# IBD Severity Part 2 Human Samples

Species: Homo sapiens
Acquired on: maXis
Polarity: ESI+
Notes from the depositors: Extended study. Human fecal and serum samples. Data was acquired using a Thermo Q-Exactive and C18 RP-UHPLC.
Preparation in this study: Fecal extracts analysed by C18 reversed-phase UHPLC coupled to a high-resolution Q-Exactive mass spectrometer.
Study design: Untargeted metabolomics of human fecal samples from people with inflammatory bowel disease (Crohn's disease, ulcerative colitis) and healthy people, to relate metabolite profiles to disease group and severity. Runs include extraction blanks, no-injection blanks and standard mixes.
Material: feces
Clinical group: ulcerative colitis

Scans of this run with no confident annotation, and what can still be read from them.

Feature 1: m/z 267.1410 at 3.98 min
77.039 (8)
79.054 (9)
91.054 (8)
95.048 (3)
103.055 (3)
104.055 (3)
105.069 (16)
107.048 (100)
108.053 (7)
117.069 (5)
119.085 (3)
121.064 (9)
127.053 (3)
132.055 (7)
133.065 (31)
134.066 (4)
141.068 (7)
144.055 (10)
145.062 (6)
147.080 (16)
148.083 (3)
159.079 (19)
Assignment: Best ion formula, uncertain: C18H19O2+.
Assigned peaks: 159.079 = C11H11O+; 147.080 = C10H11O+; 141.068 = C11H9+; 133.065 = C9H9O+; 121.064 = C8H9O+; 117.069 = C9H9+; 107.048 = C7H7O+; 105.069 = C8H9+; 91.054 = C7H7+; 79.054 = C6H7+; 77.039 = C6H5+
Chance of each structure for C18H22O4 [M+H-2H2O]+: Enterodiol, OCC(Cc1cccc(O)c1)C(CO)Cc1cccc(O)c1 0.20; none of these 0.80

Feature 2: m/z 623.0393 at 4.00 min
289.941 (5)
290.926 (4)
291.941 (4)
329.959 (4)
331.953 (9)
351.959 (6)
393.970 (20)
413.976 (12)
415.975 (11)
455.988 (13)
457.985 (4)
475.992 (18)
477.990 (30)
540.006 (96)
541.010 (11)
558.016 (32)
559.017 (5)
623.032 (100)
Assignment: Reads as inorganic or metal-containing ion. This scan alone may not settle the call.

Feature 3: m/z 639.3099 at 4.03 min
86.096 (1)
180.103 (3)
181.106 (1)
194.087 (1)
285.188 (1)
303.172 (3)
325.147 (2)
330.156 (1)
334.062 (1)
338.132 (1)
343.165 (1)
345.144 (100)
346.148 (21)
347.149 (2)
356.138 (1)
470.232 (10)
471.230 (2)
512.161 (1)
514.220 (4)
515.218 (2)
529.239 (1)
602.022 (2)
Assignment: Ion C33H43N4O9+, likely [M+H]+ of C33H42N4O9; structure open.

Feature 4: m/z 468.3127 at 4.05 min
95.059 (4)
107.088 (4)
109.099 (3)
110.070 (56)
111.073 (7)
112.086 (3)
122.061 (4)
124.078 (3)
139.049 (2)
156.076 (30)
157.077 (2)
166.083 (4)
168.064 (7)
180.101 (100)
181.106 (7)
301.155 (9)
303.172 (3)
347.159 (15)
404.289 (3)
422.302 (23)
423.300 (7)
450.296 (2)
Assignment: Best ion formula, uncertain: C24H42N3O6+.
Assigned peaks: 422.302 = C23H40N3O4+ (CH2O2 lost); 180.101 = C10H14NO2+; 168.064 = C8H10NO3+; 156.076 = C6H10N3O2+; 122.061 = C7H8NO+; 110.070 = C5H8N3+; 95.059 = C5H7N2+

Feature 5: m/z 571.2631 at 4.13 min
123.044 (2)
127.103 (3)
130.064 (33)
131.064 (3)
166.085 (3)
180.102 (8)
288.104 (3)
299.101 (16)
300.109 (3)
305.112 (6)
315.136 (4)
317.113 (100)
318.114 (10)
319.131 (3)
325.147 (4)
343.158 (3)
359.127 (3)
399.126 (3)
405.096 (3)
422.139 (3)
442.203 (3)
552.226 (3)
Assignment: Ion C32H35N4O6+, likely [M+H]+ of C32H34N4O6; structure open.
Assigned peaks: 305.112 = C15H17N2O5+; 299.101 = C16H15N2O4+; 180.102 = C10H14NO2+; 130.064 = C9H8N+

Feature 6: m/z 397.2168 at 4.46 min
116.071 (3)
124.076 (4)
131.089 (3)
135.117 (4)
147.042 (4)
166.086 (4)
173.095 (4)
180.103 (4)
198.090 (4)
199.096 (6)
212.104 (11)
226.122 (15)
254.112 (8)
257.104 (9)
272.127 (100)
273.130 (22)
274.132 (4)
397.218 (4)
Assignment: Best ion formula, uncertain: C23H29N2O4+.
Assigned peaks: 272.127 = C16H18NO3+; 226.122 = C15H16NO+; 212.104 = C14H14NO+; 199.096 = C10H15O4+; 198.090 = C13H12NO+; 173.095 = C12H13O+; 135.117 = C10H15+; 124.076 = C7H10NO+

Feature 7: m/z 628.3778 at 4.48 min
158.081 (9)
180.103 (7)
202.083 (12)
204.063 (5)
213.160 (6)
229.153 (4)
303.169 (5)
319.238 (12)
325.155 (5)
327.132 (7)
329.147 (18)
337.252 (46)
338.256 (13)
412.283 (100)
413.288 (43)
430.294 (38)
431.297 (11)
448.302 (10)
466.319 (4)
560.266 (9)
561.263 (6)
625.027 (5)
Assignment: Ion C32H54NO11+, likely [M+H]+ of C32H53NO11; structure open. Likely class: Steroids and steroid derivatives. This scan alone may not settle the call.
Assigned peaks: 466.319 = C26H44NO6+; 448.302 = C26H42NO5+; 430.294 = C26H40NO4+; 337.252 = C24H33O+; 325.155 = C24H21O+; 319.238 = C24H31+; 204.063 = C11H10NO3+; 180.103 = C10H14NO2+; 158.081 = C7H12NO3+
Chance of each structure for C32H53NO11 [M+H]+: CC(CCC(=O)NCC(=O)O)C1CCC2C3C(O)CC4CC(OC5OC(CO)C(O)C(O)C5O)CCC4(C)C3CC(O)C12C (in silico) 0.14; none of these 0.86

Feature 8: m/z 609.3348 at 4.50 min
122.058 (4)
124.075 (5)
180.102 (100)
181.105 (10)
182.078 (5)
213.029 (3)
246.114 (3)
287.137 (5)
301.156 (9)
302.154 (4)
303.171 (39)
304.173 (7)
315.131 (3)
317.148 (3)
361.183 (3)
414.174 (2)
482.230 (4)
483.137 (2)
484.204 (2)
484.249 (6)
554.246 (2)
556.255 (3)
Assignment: Ion C33H45N4O7+, likely [M+H]+ of C33H44N4O7; structure open. Likely class: Tetrapyrroles and derivatives.
Assigned peaks: 484.249 = C31H34NO4+; 302.154 = C21H20NO+; 180.102 = C10H14NO2+; 124.075 = C7H10NO+
Chance of each structure for C33H44N4O7 [M+H]+: CCC1=C(C)C(Cc2[nH]c(Cc3[nH]c(CC4NC(=O)C(C)=C4CCO)c(C)c3CCC(=O)O)c(CCC(=O)O)c2C)NC1=O 0.30; CC=C1C(=O)NC(Cc2[nH]c(Cc3[nH]c(=CC4NC(=O)C(C)C4CC)c(=CO)c3CCC(=O)O)c(CCC(=O)O)c2C)C1C 0.04; CCC1C(=O)NC(Cc2[nH]c(Cc3[nH]c(C=C4NC(=O)C(C)C4CC)c(C)c3CCC(=O)O)c(CCC(=O)O)c2C)C1=CO 0.04; none of these 0.62

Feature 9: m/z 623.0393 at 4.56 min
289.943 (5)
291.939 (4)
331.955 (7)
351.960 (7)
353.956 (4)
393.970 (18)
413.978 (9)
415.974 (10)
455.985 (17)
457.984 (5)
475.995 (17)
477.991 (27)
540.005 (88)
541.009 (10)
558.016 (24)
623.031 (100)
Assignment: Reads as inorganic or metal-containing ion. This scan alone may not settle the call.

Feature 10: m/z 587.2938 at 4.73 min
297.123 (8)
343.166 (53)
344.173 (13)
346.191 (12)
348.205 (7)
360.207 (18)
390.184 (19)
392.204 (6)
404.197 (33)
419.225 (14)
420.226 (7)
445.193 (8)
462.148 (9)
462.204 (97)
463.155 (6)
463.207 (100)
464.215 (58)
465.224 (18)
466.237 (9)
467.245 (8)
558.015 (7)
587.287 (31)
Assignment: Best ion formula, uncertain: C33H39N4O6+. Likely class: Tetrapyrroles and derivatives.
Assigned peaks: 587.287 = C33H39N4O6+ (precursor); 463.207 = C28H31O6+; 463.155 = C24H23N4O6+; 445.193 = C30H25N2O2+; 392.204 = C21H30NO6+; 390.184 = C28H24NO+; 348.205 = C22H26N3O+; 346.191 = C22H24N3O+; 344.173 = C22H22N3O+
Chance of each structure for C33H38N4O6 [M+H]+: C=CC1=C(C)C(=O)NC1=CC1=NC(=Cc2[nH]c(CC3NC(=O)C(CC)=C3C)c(C)c2CCC(=O)O)C(CCC(=O)O)=C1C (in silico) 0.10; none of these 0.90

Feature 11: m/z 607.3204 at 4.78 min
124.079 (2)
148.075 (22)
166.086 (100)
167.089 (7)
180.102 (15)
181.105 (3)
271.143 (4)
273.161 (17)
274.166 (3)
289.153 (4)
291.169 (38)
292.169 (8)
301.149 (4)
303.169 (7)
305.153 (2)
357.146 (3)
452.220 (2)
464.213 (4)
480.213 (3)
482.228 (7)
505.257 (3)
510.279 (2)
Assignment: Ion C33H43N4O7+, likely [M+H]+ of C33H42N4O7; structure open. Likely class: Tetrapyrroles and derivatives.
Assigned peaks: 291.169 = C16H23N2O3+; 180.102 = C10H14NO2+; 166.086 = C9H12NO2+; 148.075 = C9H10NO+

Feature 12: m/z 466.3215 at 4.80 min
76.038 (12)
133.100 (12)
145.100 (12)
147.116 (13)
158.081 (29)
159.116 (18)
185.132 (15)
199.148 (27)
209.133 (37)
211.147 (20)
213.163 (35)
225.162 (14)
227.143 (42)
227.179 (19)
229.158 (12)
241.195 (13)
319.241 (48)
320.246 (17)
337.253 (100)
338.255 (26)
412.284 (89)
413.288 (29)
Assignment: Likely glycocholic acid, CC(CCC(=O)NCC(=O)O)C1CCC2C3C(O)CC4CC(O)CCC4(C)C3CC(O)C12C (C26H43NO6, [M+H]+).
Assigned peaks: 412.284 = C26H38NO3+ (3 H2O lost); 337.253 = C24H33O+; 319.241 = C24H31+; 241.195 = C18H25+; 229.158 = C16H21O+; 227.179 = C17H23+; 227.143 = C16H19O+; 225.162 = C17H21+; 213.163 = C16H21+; 211.147 = C16H19+; 209.133 = C16H17+; 199.148 = C15H19+; 185.132 = C14H17+; 159.116 = C12H15+; 158.081 = C7H12NO3+; 147.116 = C11H15+; 145.100 = C11H13+; 133.100 = C10H13+; 76.038 = C2H6NO2+
Chance of each structure for C26H43NO6 [M+H]+: glycocholic acid, CC(CCC(=O)NCC(=O)O)C1CCC2C3C(O)CC4CC(O)CCC4(C)C3CC(O)C12C 0.89; none of these 0.11

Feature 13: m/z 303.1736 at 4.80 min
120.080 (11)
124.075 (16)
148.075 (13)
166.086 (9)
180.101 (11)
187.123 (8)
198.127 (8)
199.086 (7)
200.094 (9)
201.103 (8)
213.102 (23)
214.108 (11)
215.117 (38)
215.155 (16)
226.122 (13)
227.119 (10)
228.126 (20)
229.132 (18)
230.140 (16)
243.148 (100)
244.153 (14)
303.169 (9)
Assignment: Best ion formula, uncertain: C17H23N2O3+. This scan alone may not settle the call.
Assigned peaks: 303.169 = C17H23N2O3+ (precursor); 243.148 = C15H19N2O+ (C2H4O2 lost); 229.132 = C14H17N2O+ (C3H6O2 lost); 227.119 = C14H15N2O+ (C3H8O2 lost); 226.122 = C15H16NO+ (C2H7NO2 lost); 215.155 = C14H19N2+ (C3H4O3 lost); 215.117 = C13H15N2O+ (C4H8O2 lost); 213.102 = C13H13N2O+ (C4H10O2 lost); 201.103 = C12H13N2O+; 199.086 = C12H11N2O+; 198.127 = C14H16N+; 187.123 = C12H15N2+; 180.101 = C10H14NO2+; 166.086 = C9H12NO2+; 148.075 = C9H10NO+; 124.075 = C7H10NO+; 120.080 = C8H10N+
Chance of each structure for C17H22N2O3 [M+H]+: CCC1=C(C)C(=O)NC1=Cc1[nH]c(C)c(CCC(=O)O)c1C 0.13; CCC1=C(CC)C(=Cc2[nH]cc(CCC(=O)O)c2C)NC1=O 0.03; none of these 0.84

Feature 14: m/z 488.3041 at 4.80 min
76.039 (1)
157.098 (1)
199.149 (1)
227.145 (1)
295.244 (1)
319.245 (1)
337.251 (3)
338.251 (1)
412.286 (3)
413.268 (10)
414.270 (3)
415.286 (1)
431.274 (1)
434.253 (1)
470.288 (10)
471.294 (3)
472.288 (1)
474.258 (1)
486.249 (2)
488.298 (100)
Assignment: [M+Na]+ of C26H43NO6; best candidate, uncertain: glycocholic acid, CC(CCC(=O)NCC(=O)O)C1CCC2C3C(O)CC4CC(O)CCC4(C)C3CC(O)C12C. Likely class: Steroids and steroid derivatives.
Assigned peaks: 488.298 = C26H43NNaO6+ (precursor); 470.288 = C26H41NNaO5+ (H2O lost); 415.286 = C26H39O4+ (H4NNaO2 lost); 412.286 = C26H38NO3+ (H5NaO3 lost); 338.251 = C16H36NO6+; 319.245 = C17H35O5+; 295.244 = C22H31+; 199.149 = C15H19+; 76.039 = C2H6NO2+
Chance of each structure for C26H43NO6 [M+Na]+: glycocholic acid, CC(CCC(=O)NCC(=O)O)C1CCC2C3C(O)CC4CC(O)CCC4(C)C3CC(O)C12C 0.57; CC(CCC(=O)NCC(=O)O)C1CCC2C3CC(O)C4CC(O)CCC4(C)C3CC(O)C12C 0.04; none of these 0.39

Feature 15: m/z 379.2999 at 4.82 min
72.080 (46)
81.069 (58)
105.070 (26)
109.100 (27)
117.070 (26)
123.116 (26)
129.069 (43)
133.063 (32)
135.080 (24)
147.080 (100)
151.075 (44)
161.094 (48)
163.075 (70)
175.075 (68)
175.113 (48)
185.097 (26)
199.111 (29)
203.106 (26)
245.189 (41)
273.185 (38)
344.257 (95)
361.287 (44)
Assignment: Best ion formula, uncertain: C22H39N2O3+.
Assigned peaks: 361.287 = C22H37N2O2+ (H2O lost); 344.257 = C22H34NO2+ (H2O + NH3 lost); 245.189 = C17H25O+; 203.106 = C13H15O2+; 199.111 = C14H15O+; 185.097 = C13H13O+; 175.075 = C11H11O2+; 163.075 = C10H11O2+; 161.094 = C11H13O+; 151.075 = C9H11O2+; 147.080 = C10H11O+; 135.080 = C9H11O+; 133.063 = C9H9O+; 129.069 = C10H9+; 123.116 = C9H15+; 117.070 = C9H9+; 109.100 = C8H13+; 105.070 = C8H9+; 81.069 = C6H9+; 72.080 = C4H10N+

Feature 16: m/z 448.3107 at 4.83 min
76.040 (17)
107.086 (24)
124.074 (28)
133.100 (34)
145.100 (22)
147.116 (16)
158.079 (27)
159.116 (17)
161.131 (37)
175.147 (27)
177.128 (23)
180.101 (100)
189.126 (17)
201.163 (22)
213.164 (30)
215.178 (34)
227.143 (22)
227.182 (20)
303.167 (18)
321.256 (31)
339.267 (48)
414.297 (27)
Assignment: Tentatively glycocholic acid, CC(CCC(=O)NCC(=O)O)C1CCC2C3C(O)CC4CC(O)CCC4(C)C3CC(O)C12C or a related isomer (C26H43NO6, [M+H-H2O]+).
Assigned peaks: 339.267 = C24H35O+; 321.256 = C24H33+; 227.143 = C16H19O+; 215.178 = C16H23+; 213.164 = C16H21+; 201.163 = C15H21+; 189.126 = C13H17O+; 180.101 = C10H14NO2+; 177.128 = C12H17O+; 175.147 = C13H19+; 161.131 = C12H17+; 159.116 = C12H15+; 158.079 = C7H12NO3+; 147.116 = C11H15+; 145.100 = C11H13+; 133.100 = C10H13+; 124.074 = C7H10NO+; 107.086 = C8H11+; 76.040 = C2H6NO2+

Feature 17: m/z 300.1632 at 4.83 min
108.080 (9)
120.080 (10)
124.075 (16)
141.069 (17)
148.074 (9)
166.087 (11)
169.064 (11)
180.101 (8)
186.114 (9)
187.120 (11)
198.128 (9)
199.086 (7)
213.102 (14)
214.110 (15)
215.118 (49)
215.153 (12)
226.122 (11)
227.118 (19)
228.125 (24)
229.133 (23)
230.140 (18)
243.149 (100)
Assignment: Best ion formula, uncertain: C18H22NO3+. This scan alone may not settle the call. Some main peaks are unassigned, so the spectrum may be mixed.

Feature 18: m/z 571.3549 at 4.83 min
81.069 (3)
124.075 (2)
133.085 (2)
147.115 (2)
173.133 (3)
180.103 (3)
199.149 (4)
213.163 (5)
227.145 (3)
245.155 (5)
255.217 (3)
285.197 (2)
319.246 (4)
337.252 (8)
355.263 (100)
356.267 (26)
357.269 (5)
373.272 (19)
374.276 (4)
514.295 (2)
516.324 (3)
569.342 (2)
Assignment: Ion formula C30H51O10+; adduct and structure open. Some main peaks are unassigned, so the spectrum may be mixed.

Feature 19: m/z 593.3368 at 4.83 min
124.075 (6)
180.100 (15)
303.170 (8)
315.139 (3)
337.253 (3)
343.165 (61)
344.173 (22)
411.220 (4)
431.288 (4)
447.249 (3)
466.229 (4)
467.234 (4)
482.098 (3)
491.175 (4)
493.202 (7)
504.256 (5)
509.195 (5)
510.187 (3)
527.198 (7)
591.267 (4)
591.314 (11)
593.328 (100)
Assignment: [M+H]+ of C33H44N4O6; best candidate, uncertain: Urobilinogen, CCC1=C(C)C(Cc2[nH]c(Cc3[nH]c(CC4NC(=O)C(C)=C4CC)c(C)c3CCC(=O)O)c(CCC(=O)O)c2C)NC1=O. Likely class: Tetrapyrroles and derivatives.
Assigned peaks: 593.328 = C33H45N4O6+ (precursor); 504.256 = C33H34N3O2+ (H11NO4 lost); 493.202 = C26H29N4O6+; 467.234 = C30H31N2O3+; 466.229 = C26H32N3O5+; 411.220 = C19H31N4O6+; 344.173 = C22H22N3O+; 337.253 = C24H33O+; 315.139 = C22H19O2+; 180.100 = C10H14NO2+; 124.075 = C7H10NO+
Chance of each structure for C33H44N4O6 [M+H]+: Urobilinogen, CCC1=C(C)C(Cc2[nH]c(Cc3[nH]c(CC4NC(=O)C(C)=C4CC)c(C)c3CCC(=O)O)c(CCC(=O)O)c2C)NC1=O 0.57; CCC1=C(C)C(Cc2[nH]c(Cc3[nH]c(CC4NC(=O)C(CC)=C4C)c(C)c3CCC(=O)O)c(CCC(=O)O)c2C)NC1=O 0.05; none of these 0.38

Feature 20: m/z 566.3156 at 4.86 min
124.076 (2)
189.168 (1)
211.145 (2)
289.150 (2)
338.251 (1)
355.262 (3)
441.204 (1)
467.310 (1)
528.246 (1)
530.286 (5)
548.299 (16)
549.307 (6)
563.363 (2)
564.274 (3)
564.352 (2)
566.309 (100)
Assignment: Best ion formula, uncertain: C31H45NNaO7+. This scan alone may not settle the call.
Assigned peaks: 566.309 = C31H45NNaO7+ (precursor); 548.299 = C31H43NNaO6+ (H2O lost); 338.251 = C16H36NO6+; 124.076 = C7H10NO+

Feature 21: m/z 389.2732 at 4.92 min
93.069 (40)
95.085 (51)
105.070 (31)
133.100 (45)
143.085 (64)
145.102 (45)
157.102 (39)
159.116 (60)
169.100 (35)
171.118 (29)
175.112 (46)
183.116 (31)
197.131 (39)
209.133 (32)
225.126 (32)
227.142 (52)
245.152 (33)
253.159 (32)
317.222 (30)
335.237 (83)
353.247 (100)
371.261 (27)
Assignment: Tentatively 7-Ketodeoxycholic acid, CC(CCC(=O)O)C1CCC2C3C(=O)CC4CC(O)CCC4(C)C3CC(O)C12C or a related isomer (C24H38O5, [M+H-H2O]+). This scan alone may not settle the call.
Assigned peaks: 353.247 = C24H33O2+ (2 H2O lost); 335.237 = C24H31O+ (3 H2O lost); 317.222 = C24H29+ (H8O4 lost); 245.152 = C16H21O2+; 227.142 = C16H19O+; 209.133 = C16H17+; 197.131 = C15H17+; 183.116 = C14H15+; 175.112 = C12H15O+; 169.100 = C13H13+; 159.116 = C12H15+; 157.102 = C12H13+; 145.102 = C11H13+; 143.085 = C11H11+; 133.100 = C10H13+; 105.070 = C8H9+; 95.085 = C7H11+; 93.069 = C7H9+
Chance of each structure: 7-Ketodeoxycholic acid, CC(CCC(=O)O)C1CCC2C3C(=O)CC4CC(O)CCC4(C)C3CC(O)C12C as [M+H-H2O]+ 0.20; CC(CCC(=O)O)C1CCC2C3=CCC4CC(O)CCC4(C)C3=CC(O)C21C as [M+H]+ 0.04; none of these 0.76

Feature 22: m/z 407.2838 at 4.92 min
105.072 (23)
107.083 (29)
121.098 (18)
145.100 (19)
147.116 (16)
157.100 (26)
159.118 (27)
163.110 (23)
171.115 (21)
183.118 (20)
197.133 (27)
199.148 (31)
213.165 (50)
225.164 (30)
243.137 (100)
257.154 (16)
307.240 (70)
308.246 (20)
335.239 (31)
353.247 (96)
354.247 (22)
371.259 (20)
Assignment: Best ion formula, uncertain: C24H39O5+. Likely class: Steroids and steroid derivatives. This scan alone may not settle the call.
Assigned peaks: 371.259 = C24H35O3+ (2 H2O lost); 353.247 = C24H33O2+ (3 H2O lost); 335.239 = C24H31O+ (H8O4 lost); 307.240 = C23H31+; 199.148 = C15H19+; 197.133 = C15H17+; 183.118 = C14H15+; 171.115 = C13H15+; 163.110 = C11H15O+; 159.118 = C12H15+; 157.100 = C12H13+; 147.116 = C11H15+; 145.100 = C11H13+; 107.083 = C8H11+
